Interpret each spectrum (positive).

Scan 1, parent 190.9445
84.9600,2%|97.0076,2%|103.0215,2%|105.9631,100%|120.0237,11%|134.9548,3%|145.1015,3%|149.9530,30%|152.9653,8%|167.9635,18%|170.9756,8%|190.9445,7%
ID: Reads as inorganic or metal-containing ion. Estimated probability 0.80. RT 0.6 min.

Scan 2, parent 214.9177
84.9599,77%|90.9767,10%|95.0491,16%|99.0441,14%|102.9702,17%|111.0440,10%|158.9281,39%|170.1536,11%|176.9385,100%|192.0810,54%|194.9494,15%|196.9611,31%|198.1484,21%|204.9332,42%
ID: Reads as inorganic or metal-containing ion. Estimated probability 0.80. RT 0.6 min.

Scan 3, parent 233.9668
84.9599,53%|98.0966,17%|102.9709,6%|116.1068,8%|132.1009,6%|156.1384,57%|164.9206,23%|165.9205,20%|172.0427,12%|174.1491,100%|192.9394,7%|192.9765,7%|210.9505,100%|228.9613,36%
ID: Reads as inorganic or metal-containing ion. A better scan would help confirm this. Estimated probability 0.78. RT 0.6 min.

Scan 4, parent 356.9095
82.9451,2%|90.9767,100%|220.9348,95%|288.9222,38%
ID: Reads as inorganic or metal-containing ion. A better scan would help confirm this. Estimated probability 0.78. RT 0.6 min.

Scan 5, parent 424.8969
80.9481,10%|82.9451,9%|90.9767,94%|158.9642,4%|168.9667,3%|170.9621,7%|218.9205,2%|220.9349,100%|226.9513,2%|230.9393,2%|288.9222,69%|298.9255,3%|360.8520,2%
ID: Reads as inorganic or metal-containing ion. A better scan would help confirm this. Estimated probability 0.78. RT 0.6 min.

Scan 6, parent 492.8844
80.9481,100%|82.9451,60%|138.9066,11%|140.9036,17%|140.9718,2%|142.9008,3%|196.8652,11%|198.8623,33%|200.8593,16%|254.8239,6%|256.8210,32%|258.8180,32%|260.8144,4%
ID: Reads as inorganic or metal-containing ion. Estimated probability 0.80. RT 0.6 min.

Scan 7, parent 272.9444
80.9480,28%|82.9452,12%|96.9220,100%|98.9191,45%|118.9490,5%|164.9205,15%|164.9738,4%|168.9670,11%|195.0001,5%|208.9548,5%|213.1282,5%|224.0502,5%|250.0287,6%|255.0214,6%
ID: Reads as inorganic or metal-containing ion. Estimated probability 0.80. RT 0.6 min.

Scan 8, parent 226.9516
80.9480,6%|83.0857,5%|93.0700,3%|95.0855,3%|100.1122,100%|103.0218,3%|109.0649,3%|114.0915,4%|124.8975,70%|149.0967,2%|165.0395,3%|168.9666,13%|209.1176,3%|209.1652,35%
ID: Reads as salt cluster ion (C3H3O6Na4+). A better scan would help confirm this. Estimated probability 0.95. RT 0.6 min.

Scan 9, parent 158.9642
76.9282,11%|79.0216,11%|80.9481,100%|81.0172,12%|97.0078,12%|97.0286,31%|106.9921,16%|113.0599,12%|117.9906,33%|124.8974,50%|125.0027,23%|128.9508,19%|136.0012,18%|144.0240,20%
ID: Reads as inorganic or metal-containing ion. A better scan would help confirm this. Estimated probability 0.78. RT 0.6 min.

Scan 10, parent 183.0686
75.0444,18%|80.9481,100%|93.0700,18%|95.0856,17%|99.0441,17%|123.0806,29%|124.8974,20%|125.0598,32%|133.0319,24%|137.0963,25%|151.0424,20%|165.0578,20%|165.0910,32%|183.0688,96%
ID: Ion formula probably C6H15O4S+. This spectrum alone may not be enough to confirm it. Some main peaks are unassigned, so the spectrum may be mixed. RT 0.6 min.

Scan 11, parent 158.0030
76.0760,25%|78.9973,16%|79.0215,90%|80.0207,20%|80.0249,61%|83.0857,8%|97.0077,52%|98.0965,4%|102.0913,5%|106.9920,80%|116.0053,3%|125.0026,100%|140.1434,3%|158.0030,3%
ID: Low-mass fragments fit 80.0249 C3H2N3+. No formula scored well. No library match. RT 0.6 min.

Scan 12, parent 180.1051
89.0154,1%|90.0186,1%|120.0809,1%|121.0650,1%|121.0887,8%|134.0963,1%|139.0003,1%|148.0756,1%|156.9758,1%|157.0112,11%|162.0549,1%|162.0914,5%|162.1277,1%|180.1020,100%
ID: No formula scored well. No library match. RT 0.6 min.

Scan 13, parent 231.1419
81.0701,14% [C6H9+]|93.0700,10% [C7H9+]|95.0492,4%|107.0856,100% [C8H11+]|108.9471,5%|109.0650,9% [C7H9O+]|109.1012,99% [C8H13+]|123.1169,5% [C9H15+]|133.1013,5% [C10H13+ loss of C2H10O2S]|136.9421,5%|137.0598,35%|142.9348,11%|151.1119,47% [C10H15O+ loss of C2H8OS]|231.1412,43% [C12H23O2S+ precursor]
ID: Ion formula probably C12H23O2S+. A better scan would help confirm this. Estimated probability 0.86. RT 0.7 min.

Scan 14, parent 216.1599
83.0857,4% [C6H11+]|94.0655,8% [C6H8N+]|111.0805,5% [C7H11O+]|112.0760,24% [C6H10NO+]|112.0841,4%|114.0913,5% [C6H12NO+]|122.0600,3%|134.0985,8%|134.1176,38% [C6H16NO2+ loss of C5H6O]|136.0756,3% [C8H10NO+ loss of C3H12O2]|154.1228,76% [C9H16NO+ loss of C2H6O2]|181.0862,3%|192.9435,5%|216.1587,100% [C11H22NO3+ precursor]
ID: Likely formula C11H21NO3 ([M+H]+, ion C11H22NO3+). Estimated probability 0.84. RT 0.7 min.

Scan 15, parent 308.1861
75.0266,6%|102.1278,5% [C6H16N+]|107.0856,83% [C8H11+]|109.0649,22% [C7H9O+]|113.0598,47% [C6H9O2+]|117.0911,8% [C6H13O2+]|125.0962,9% [C8H13O+]|131.0704,13% [C6H11O3+]|135.0475,100%|140.9369,69%|149.0963,54% [C10H13O+]|161.0632,17%|167.1068,9% [C10H15O2+]|187.0117,9%
ID: Ion formula probably C17H26NO4+. A better scan would help confirm this. Estimated probability 0.75. RT 0.7 min.

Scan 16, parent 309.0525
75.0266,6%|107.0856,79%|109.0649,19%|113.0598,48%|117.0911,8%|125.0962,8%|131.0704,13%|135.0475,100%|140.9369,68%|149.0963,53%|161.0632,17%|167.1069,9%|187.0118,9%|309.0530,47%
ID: Low-mass fragments fit 149.0963 C10H13O+, 113.0598 C6H9O2+, 109.0649 C7H9O+, 107.0856 C8H11+. No formula scored well. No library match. RT 0.7 min.

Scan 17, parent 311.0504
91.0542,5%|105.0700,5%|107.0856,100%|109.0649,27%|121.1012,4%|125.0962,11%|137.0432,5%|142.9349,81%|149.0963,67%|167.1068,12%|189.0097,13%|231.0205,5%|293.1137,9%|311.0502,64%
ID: Low-mass fragments fit 109.0649 C7H9O+, 107.0856 C8H11+. Candidate ion formulas, none certain: C15H16ClO3S+ (score 0.16, explains 90%). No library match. RT 0.7 min.

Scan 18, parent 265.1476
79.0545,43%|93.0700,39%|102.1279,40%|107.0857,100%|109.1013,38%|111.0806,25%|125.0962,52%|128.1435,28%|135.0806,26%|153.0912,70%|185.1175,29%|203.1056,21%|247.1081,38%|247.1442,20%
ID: Low-mass fragments fit 109.1013 C8H13+, 107.0857 C8H11+, 93.0700 C7H9+, 79.0545 C6H7+. No formula scored well. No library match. RT 0.7 min.

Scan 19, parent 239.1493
84.0810,10%|89.0598,100% [C4H9O2+]|105.0336,7% [C7H5O+]|119.0856,11% [C9H11+]|126.0915,5%|128.1435,23%|131.0856,7% [C10H11+]|133.0860,44% [C6H13O3+]|135.0808,4% [C9H11O+]|159.0805,5%|163.0753,6%|177.0542,4%|177.0909,18%|221.0942,6%
ID: [M+H]+ of C10H22O6; a weak lead is pentaethylene glycol, OCCOCCOCCOCCOCCO or something close to it. Estimated probability 0.57. RT 0.7 min.
Possible structures for C10H22O6 [M+H]+ (probability): 0.43 pentaethylene glycol, OCCOCCOCCOCCOCCO; 0.57 other

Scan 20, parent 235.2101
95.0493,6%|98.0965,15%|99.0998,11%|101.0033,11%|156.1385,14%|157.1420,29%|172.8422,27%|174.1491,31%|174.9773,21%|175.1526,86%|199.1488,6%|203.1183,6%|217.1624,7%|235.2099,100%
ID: Ion formula C12H28NO3+; adduct and structure open. What was isolated is the M+1 isotope of that ion. RT 0.7 min.

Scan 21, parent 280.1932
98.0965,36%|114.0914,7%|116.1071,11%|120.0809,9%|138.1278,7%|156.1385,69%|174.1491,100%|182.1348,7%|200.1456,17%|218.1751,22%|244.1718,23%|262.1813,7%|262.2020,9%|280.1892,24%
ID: Losses from the precursor: 2 H2O to 244.1718. Low-mass fragments fit 174.1491 C9H20NO2+, 116.1071 C6H14NO+. No formula scored well. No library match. RT 0.7 min.

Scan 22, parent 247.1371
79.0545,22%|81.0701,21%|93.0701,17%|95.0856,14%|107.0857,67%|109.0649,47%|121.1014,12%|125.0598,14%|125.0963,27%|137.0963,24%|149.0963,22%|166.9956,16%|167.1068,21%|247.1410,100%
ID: Low-mass fragments fit 125.0963 C8H13O+, 95.0856 C7H11+, 81.0701 C6H9+. Candidate ion formulas, none certain: C12H23O3S+ (score 0.14, explains 85%). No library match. RT 0.7 min.

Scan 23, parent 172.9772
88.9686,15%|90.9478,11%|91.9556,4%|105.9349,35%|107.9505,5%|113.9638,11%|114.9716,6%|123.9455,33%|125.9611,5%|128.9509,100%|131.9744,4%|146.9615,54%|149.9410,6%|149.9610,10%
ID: Reads as inorganic or metal-containing ion. Estimated probability 0.80. RT 0.9 min.

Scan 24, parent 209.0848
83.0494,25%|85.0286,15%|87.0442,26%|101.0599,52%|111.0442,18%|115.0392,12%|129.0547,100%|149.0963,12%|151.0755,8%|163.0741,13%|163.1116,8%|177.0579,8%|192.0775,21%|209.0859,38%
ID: Low-mass fragments fit 163.1116 C11H15O+, 101.0599 C5H9O2+, 87.0442 C4H7O2+. Candidate ion formulas, none certain: C8H17O4S+ (score 0.46, explains 68%). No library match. RT 0.9 min.

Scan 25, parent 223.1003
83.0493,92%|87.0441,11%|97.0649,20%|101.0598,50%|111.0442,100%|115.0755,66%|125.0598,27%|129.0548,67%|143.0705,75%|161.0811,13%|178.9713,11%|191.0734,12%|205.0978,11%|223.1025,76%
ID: Losses from the precursor: CH4O to 191.0734. Low-mass fragments fit 161.0811 C7H13O4+, 115.0755 C6H11O2+, 101.0598 C5H9O2+, 87.0441 C4H7O2+. Candidate ion formulas, none certain: C9H19O4S+ (score 0.47, explains 78%). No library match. RT 0.9 min.

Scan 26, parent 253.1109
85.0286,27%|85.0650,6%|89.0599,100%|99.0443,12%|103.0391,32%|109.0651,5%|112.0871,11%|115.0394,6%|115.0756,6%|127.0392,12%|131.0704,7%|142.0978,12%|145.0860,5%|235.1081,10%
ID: Low-mass fragments fit 142.0978 C6H12N3O+, 131.0704 C6H11O3+, 115.0756 C6H11O2+, 112.0871 C5H10N3+, 103.0391 C4H7O3+, 89.0599 C4H9O2+, 85.0650 C5H9O+. No formula scored well. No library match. RT 0.9 min.

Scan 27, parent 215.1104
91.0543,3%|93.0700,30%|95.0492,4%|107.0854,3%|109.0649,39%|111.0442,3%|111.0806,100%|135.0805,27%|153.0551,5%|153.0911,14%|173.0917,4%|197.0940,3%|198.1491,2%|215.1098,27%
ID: Low-mass fragments fit 111.0806 C7H11O+, 109.0649 C7H9O+, 93.0700 C7H9+. Candidate ion formulas, none certain: C11H19O2S+ (score 0.35, explains 76%). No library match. RT 1.0 min.

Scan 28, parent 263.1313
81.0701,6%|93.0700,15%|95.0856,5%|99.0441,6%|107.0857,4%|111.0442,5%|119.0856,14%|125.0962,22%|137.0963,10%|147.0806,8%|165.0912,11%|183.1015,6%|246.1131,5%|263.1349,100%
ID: Candidate ion formulas, none certain: C12H23O4S+ (score 0.76, explains 92%). Top candidate: [M+H]+ of C12H22O4S. Under C12H23O4S+: fragments: 183.1015 C10H15O3+, 165.0912 C10H13O2+, 147.0806 C10H11O+, 137.0963 C9H13O+, 125.0962 C8H13O+, 119.0856 C9H11+, 111.0442 C6H7O2+, 107.0857 C8H11+, 99.0441 C5H7O2+, 95.0856 C7H11+, 93.0700 C7H9+, 81.0701 C6H9+. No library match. RT 1.0 min.

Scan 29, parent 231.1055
79.0544,3%|81.0701,11% [C6H9+]|93.0700,5% [C7H9+]|95.0492,8% [C6H7O+]|107.0856,50% [C8H11+]|109.0649,9% [C7H9O+]|109.1013,34% [C8H13+]|127.0755,6% [C7H11O2+]|133.1013,3%|137.0598,100% [C8H9O2+ loss of C3H10OS]|151.0757,3%|151.1119,23% [C10H15O+ loss of CH4O2S]|169.0859,6% [C9H13O3+ loss of C2H6S]|231.1064,9% [C11H19O3S+ precursor]
ID: Ion formula probably C11H19O3S+. Estimated probability 0.56. RT 1.0 min.

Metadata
Source given for the study: environmental samples
Acquired on: Q Exactive
Study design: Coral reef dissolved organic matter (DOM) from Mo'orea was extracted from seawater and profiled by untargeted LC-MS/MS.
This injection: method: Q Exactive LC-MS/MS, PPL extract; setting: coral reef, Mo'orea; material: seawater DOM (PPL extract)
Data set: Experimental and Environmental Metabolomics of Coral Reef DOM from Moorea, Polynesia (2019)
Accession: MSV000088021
